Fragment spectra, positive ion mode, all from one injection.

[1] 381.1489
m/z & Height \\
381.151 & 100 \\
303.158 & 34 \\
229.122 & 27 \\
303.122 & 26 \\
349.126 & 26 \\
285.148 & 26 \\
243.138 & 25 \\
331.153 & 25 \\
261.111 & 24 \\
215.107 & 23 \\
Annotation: Likely calcium adduct ion: CaC14H31NO6S+. Estimated probability 0.56. Observed at 294 s.

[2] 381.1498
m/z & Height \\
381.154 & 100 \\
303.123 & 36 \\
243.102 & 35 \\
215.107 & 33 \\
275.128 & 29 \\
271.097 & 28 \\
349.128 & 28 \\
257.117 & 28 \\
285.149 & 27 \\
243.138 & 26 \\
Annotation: Likely calcium adduct ion: CaC14H31NO6S+. Estimated probability 0.60. Observed at 273 s.

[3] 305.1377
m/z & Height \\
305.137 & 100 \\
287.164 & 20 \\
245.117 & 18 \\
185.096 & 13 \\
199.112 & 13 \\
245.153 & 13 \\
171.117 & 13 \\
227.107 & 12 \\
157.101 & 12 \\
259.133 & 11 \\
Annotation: The ion is C17H21O5+. Estimated probability 1.00. Observed at 273 s.
Annotated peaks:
- 157.101: C12H13+
- 171.117: C13H15+
- 185.096: C13H13O+
- 199.112: C14H15O+
- 227.107: C15H15O2+ (loss of C2H6O3)
- 245.117: C15H17O3+ (loss of C2H4O2)
- 259.133: C16H19O3+ (loss of CH2O2)
- 305.137: precursor

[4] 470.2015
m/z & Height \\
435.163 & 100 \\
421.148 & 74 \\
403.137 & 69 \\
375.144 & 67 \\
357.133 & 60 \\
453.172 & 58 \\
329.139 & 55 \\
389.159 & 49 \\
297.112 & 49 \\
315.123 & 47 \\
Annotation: The ion is C22H32NO10+. Estimated probability 1.00. Observed at 253 s.
Annotated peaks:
- 329.139: C19H21O5+
- 357.133: C20H21O6+
- 375.144: C20H23O7+ (loss of C2H9NO3)
- 389.159: C21H25O7+ (loss of CH7NO3)
- 403.137: C21H23O8+ (loss of CH9NO2)
- 421.148: C21H25O9+ (loss of CH7NO)

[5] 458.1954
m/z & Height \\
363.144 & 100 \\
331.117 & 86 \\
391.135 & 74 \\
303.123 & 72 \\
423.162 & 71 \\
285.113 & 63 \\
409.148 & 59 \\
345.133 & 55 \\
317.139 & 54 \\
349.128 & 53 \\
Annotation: Likely metal adduct ion. Estimated probability 0.61. Observed at 266 s.

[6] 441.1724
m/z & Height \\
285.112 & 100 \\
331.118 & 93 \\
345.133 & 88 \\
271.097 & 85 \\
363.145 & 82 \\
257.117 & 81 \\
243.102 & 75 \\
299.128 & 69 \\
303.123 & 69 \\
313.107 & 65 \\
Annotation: Likely formula C21H28O10 ([M+H]+, ion C21H29O10+). Estimated probability 0.91. Observed at 255 s.
Annotated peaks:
- 243.102: C15H15O3+
- 257.117: C16H17O3+
- 299.128: C18H19O4+
- 303.123: C17H19O5+
- 313.107: C18H17O5+
- 331.118: C18H19O6+
- 345.133: C19H21O6+ (loss of C2H8O4)
- 363.145: C19H23O7+ (loss of C2H6O3)

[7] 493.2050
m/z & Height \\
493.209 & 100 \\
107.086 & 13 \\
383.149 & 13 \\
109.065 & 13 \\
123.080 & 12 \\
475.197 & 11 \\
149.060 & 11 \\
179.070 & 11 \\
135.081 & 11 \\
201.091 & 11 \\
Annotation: Best ion formula, uncertain: C25H33O10+. This scan alone may not settle the call. Estimated probability 0.86. Observed at 284 s.
Annotated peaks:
- 107.086: C8H11+
- 109.065: C7H9O+
- 123.080: C8H11O+
- 135.081: C9H11O+
- 149.060: C9H9O2+
- 179.070: C10H11O3+
- 201.091: C13H13O2+
- 383.149: C22H23O6+
- 475.197: C25H31O9+ (loss of H2O)
- 493.209: precursor

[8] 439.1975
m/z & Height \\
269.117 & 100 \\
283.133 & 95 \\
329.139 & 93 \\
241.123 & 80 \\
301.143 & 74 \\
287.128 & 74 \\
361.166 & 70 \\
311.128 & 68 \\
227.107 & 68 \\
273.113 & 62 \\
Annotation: Best ion formula, uncertain: C22H31O9+. Estimated probability 0.90. Observed at 298 s.
Annotated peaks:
- 227.107: C15H15O2+
- 241.123: C16H17O2+
- 273.113: C16H17O4+
- 287.128: C17H19O4+
- 301.143: C18H21O4+
- 311.128: C19H19O4+
- 329.139: C19H21O5+
- 361.166: C20H25O6+ (loss of C2H6O3)

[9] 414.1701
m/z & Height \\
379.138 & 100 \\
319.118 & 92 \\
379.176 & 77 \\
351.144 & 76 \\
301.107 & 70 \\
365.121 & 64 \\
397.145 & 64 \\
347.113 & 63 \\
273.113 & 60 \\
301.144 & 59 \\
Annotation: Likely metal adduct ion. Estimated probability 0.70. Observed at 241 s.

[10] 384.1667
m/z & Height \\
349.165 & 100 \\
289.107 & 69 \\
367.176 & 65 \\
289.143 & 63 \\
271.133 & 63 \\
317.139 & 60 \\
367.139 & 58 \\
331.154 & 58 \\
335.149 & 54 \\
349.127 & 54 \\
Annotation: The ion is C18H26NO8+. Estimated probability 0.99. Observed at 265 s.
Annotated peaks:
- 271.133: C17H19O3+
- 289.107: C16H17O5+ (loss of C2H9NO3)
- 289.143: C17H21O4+ (loss of CH5NO4)
- 349.127: C18H21O7+ (loss of H2O + NH3)
- 367.139: C18H23O8+ (loss of NH3)

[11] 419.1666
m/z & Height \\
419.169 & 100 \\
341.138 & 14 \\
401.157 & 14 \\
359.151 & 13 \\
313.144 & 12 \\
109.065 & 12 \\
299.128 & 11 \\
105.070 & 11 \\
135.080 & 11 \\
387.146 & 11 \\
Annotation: Best ion formula, uncertain: C20H28NaO8+. Estimated probability 0.54. Observed at 259 s.
Annotated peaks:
- 105.070: C8H9+
- 109.065: C7H9O+
- 135.080: C9H11O+
- 299.128: C18H19O4+
- 313.144: C19H21O4+
- 341.138: C20H21O5+ (loss of H7NaO3)
- 401.157: C20H26NaO7+ (loss of H2O)
- 419.169: precursor

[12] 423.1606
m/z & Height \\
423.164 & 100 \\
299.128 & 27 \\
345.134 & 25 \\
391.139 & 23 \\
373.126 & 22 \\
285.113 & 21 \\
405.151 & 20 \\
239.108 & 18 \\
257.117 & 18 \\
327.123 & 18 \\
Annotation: Likely calcium adduct ion: CaC16H33NO7S+. Estimated probability 0.56. Observed at 245 s.

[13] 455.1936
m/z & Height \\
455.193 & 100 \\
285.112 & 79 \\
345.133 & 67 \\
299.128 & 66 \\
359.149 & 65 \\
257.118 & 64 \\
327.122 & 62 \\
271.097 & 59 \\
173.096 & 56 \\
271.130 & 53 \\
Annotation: Likely calcium adduct ion: CaC16H37N3O7S+. Estimated probability 0.56. Observed at 264 s.

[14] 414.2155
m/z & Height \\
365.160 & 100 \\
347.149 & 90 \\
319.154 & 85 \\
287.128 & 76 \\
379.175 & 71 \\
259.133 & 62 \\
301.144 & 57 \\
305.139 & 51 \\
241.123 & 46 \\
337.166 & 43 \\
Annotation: Likely calcium adduct ion: CaC16H39N2O5Cl+. Estimated probability 0.52. Observed at 300 s.

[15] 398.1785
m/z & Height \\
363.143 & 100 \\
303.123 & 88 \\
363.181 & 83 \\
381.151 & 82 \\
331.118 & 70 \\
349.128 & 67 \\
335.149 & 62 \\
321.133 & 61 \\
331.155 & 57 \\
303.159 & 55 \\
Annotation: Best ion formula, uncertain: C19H28NO8+. This scan alone may not settle the call. Estimated probability 0.74. Observed at 271 s.
Annotated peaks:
- 303.123: C17H19O5+ (loss of C2H9NO3)
- 303.159: C18H23O4+ (loss of CH5NO4)
- 321.133: C17H21O6+ (loss of C2H7NO2)
- 331.118: C18H19O6+ (loss of CH9NO2)
- 335.149: C18H23O6+ (loss of CH5NO2)
- 349.128: C18H21O7+ (loss of CH7NO)
- 363.143: C19H23O7+ (loss of H2O + NH3)

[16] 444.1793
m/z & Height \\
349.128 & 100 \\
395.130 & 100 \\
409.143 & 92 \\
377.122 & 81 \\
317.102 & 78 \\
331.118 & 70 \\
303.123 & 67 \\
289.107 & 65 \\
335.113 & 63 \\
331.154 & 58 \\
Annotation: Likely metal adduct ion. Estimated probability 0.62. Observed at 258 s.

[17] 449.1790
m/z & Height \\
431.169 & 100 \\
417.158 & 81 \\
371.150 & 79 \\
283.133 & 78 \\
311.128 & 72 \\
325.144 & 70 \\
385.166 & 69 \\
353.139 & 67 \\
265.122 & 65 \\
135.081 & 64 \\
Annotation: Likely formula C23H28O9 ([M+H]+, ion C23H29O9+). This scan alone may not settle the call. Estimated probability 0.71. Observed at 256 s.
Annotated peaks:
- 135.081: C9H11O+
- 265.122: C18H17O2+
- 283.133: C18H19O3+
- 311.128: C19H19O4+
- 325.144: C20H21O4+
- 353.139: C21H21O5+ (loss of C2H8O4)
- 371.150: C21H23O6+ (loss of C2H6O3)
- 385.166: C22H25O6+ (loss of CH2O2 + H2O)
- 431.169: C23H27O8+ (loss of H2O)

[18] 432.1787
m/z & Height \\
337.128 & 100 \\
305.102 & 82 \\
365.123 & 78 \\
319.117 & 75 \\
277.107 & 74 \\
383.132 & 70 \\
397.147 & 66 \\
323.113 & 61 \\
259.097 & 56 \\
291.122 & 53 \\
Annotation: Likely metal adduct ion. Estimated probability 0.63. Observed at 250 s.

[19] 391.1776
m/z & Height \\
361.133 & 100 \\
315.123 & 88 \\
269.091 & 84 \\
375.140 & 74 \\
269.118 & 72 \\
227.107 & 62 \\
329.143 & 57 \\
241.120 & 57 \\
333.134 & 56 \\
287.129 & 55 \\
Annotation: The ion is C21H27O7+. Estimated probability 0.98. Observed at 249 s.
Annotated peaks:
- 227.107: C15H15O2+
- 269.118: C17H17O3+
- 287.129: C17H19O4+
- 315.123: C18H19O5+ (loss of C3H8O2)
- 333.134: C18H21O6+ (loss of C3H6O)

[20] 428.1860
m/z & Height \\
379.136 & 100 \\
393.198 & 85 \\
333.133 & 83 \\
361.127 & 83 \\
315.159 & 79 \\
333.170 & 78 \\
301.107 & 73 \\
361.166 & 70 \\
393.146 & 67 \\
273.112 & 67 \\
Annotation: Likely metal adduct ion. Estimated probability 0.55. Observed at 283 s.

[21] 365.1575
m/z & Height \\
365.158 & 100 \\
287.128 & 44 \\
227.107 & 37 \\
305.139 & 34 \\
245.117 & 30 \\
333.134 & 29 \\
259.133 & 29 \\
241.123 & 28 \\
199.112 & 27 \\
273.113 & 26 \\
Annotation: Likely formula C19H24O7 ([M+H]+, ion C19H25O7+). Estimated probability 0.89. Observed at 280 s.
Annotated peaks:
- 199.112: C14H15O+
- 227.107: C15H15O2+
- 241.123: C16H17O2+
- 245.117: C15H17O3+
- 259.133: C16H19O3+
- 273.113: C16H17O4+ (loss of C3H8O3)
- 287.128: C17H19O4+ (loss of C2H6O3)
- 305.139: C17H21O5+ (loss of C2H4O2)
- 333.134: C18H21O6+ (loss of CH4O)
- 365.158: precursor

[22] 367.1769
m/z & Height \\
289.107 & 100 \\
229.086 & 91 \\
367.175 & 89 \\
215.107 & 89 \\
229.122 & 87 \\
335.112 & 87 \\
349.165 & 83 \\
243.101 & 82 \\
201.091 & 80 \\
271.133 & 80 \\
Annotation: Likely formula C19H26O7 ([M+H]+, ion C19H27O7+). Estimated probability 0.80. Observed at 257 s.
Annotated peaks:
- 201.091: C13H13O2+
- 215.107: C14H15O2+
- 229.122: C15H17O2+
- 271.133: C17H19O3+ (loss of C2H8O4)
- 289.107: C16H17O5+ (loss of C3H10O2)
- 349.165: C19H25O6+ (loss of H2O)
- 367.175: precursor

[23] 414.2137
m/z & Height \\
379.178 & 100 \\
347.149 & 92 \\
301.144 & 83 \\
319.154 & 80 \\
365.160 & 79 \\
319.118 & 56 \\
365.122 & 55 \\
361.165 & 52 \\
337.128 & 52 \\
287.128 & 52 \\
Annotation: The ion is C20H32NO8+. Estimated probability 1.00. Observed at 274 s.
Annotated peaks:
- 287.128: C17H19O4+
- 301.144: C18H21O4+
- 319.118: C17H19O6+ (loss of C3H13NO2)
- 319.154: C18H23O5+ (loss of C2H9NO3)
- 337.128: C17H21O7+ (loss of C3H11NO)
- 347.149: C19H23O6+ (loss of CH9NO2)
- 361.165: C20H25O6+ (loss of 2 H2O + NH3)
- 365.160: C19H25O7+ (loss of CH7NO)

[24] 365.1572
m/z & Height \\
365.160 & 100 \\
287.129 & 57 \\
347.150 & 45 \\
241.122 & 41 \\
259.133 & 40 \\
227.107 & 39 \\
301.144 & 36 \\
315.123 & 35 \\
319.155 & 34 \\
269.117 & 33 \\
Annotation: Likely formula C19H24O7 ([M+H]+, ion C19H25O7+). Estimated probability 0.87. Observed at 251 s.
Annotated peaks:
- 227.107: C15H15O2+
- 241.122: C16H17O2+
- 259.133: C16H19O3+
- 269.117: C17H17O3+ (loss of C2H8O4)
- 287.129: C17H19O4+ (loss of C2H6O3)
- 301.144: C18H21O4+ (loss of CH2O2 + H2O)
- 315.123: C18H19O5+ (loss of CH6O2)
- 319.155: C18H23O5+ (loss of CH2O2)
- 347.150: C19H23O6+ (loss of H2O)
- 365.160: precursor

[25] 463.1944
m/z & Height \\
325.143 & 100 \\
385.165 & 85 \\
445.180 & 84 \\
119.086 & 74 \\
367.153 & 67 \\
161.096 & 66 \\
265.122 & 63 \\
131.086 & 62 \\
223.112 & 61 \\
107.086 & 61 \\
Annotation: Best ion formula, uncertain: C24H31O9+. This scan alone may not settle the call. Estimated probability 0.76. Observed at 286 s.
Annotated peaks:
- 107.086: C8H11+
- 119.086: C9H11+
- 131.086: C10H11+
- 161.096: C11H13O+
- 223.112: C16H15O+
- 265.122: C18H17O2+
- 325.143: C20H21O4+
- 367.153: C22H23O5+ (loss of C2H8O4)
- 385.165: C22H25O6+ (loss of C2H6O3)

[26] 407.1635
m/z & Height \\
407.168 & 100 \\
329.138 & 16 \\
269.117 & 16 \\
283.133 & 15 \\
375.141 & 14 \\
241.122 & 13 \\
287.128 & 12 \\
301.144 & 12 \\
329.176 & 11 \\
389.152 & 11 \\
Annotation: Likely calcium adduct ion: CaC16H33NO6S+. Estimated probability 0.69. Observed at 288 s.

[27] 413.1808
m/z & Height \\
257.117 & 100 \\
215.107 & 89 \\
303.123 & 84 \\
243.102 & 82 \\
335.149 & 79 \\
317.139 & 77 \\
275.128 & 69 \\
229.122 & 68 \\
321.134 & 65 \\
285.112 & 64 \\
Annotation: Likely formula C20H28O9 ([M+H]+, ion C20H29O9+). Estimated probability 0.84. Observed at 279 s.
Annotated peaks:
- 215.107: C14H15O2+
- 229.122: C15H17O2+
- 275.128: C16H19O4+
- 285.112: C17H17O4+
- 303.123: C17H19O5+
- 317.139: C18H21O5+ (loss of C2H8O4)
- 321.134: C17H21O6+ (loss of C3H8O3)
- 335.149: C18H23O6+ (loss of C2H6O3)

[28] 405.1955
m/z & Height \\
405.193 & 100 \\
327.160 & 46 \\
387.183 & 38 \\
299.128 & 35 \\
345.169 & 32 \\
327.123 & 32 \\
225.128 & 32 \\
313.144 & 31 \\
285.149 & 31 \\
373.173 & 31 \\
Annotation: Likely calcium adduct ion: CaC18H36NO4Cl+. Estimated probability 0.58. Observed at 270 s.

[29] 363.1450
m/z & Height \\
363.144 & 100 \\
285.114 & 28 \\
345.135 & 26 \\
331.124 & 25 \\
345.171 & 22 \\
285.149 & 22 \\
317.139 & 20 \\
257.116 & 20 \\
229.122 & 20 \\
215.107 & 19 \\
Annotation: Likely formula C19H22O7 ([M+H]+, ion C19H23O7+). Estimated probability 0.82. Observed at 241 s.
Annotated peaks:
- 215.107: C14H15O2+
- 229.122: C15H17O2+
- 257.116: C16H17O3+
- 285.149: C18H21O3+ (loss of CH2O4)
- 317.139: C18H21O5+ (loss of CH2O2)
- 345.135: C19H21O6+ (loss of H2O)
- 363.144: precursor

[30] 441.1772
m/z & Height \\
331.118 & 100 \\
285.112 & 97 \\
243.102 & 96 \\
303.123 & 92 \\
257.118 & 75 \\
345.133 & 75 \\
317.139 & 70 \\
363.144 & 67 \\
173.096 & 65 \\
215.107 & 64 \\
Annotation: Likely calcium adduct ion: CaC17H36NO7Cl+. Estimated probability 0.68. Observed at 270 s.

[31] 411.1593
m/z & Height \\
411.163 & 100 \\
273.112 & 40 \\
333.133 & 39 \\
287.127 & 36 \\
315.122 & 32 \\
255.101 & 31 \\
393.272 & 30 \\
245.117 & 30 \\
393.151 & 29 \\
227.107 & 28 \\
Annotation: Likely calcium adduct ion: CaC15H33NO7S+. Estimated probability 0.72. Observed at 254 s.

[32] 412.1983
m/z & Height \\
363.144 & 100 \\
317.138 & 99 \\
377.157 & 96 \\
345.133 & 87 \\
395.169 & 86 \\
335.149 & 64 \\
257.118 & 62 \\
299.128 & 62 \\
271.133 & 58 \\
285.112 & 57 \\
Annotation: No formula scored well. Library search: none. Observed at 284 s.

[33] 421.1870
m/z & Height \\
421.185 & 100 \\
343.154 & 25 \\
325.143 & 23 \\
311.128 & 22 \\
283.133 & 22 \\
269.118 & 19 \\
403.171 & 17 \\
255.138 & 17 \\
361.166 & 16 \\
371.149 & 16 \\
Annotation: Likely formula C22H28O8 ([M+H]+, ion C22H29O8+). Estimated probability 0.87. Observed at 293 s.
Annotated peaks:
- 255.138: C17H19O2+
- 269.118: C17H17O3+
- 283.133: C18H19O3+
- 311.128: C19H19O4+
- 325.143: C20H21O4+ (loss of C2H8O4)
- 343.154: C20H23O5+ (loss of C2H6O3)
- 361.166: C20H25O6+ (loss of C2H4O2)
- 371.149: C21H23O6+ (loss of CH6O2)
- 421.185: precursor

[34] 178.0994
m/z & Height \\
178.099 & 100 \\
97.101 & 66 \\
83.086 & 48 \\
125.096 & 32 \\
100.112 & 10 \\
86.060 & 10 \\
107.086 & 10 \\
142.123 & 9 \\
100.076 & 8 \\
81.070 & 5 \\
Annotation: Tentatively 8-chlorooctanamide, NC(=O)CCCCCCCCl (C8H16ClNO, [M+H]+). Class: Fatty Acyls. Estimated probability 0.64. Observed at 270 s.
Annotated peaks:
- 81.070: C6H9+ (loss of C2H8ClNO)
- 83.086: C6H11+ (loss of C2H6ClNO)
- 86.060: C4H8NO+ (loss of C4H9Cl)
- 97.101: C7H13+ (loss of CH4ClNO)
- 100.076: C5H10NO+ (loss of C3H7Cl)
- 100.112: C6H14N+ (loss of C2H3ClO)
- 142.123: C8H16NO+ (loss of HCl)
- 178.099: precursor
Ranked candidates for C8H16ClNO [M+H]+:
- 8-chlorooctanamide, NC(=O)CCCCCCCCl, p=0.64
- other, p=0.36

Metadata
Source given for the study: environmental samples
Acquired on: Q Exactive
Material: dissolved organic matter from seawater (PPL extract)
Extract: solid phase extraction (PPL), methanol
Method: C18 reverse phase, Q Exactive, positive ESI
Data set: Lab ETNP 2017 and 2018
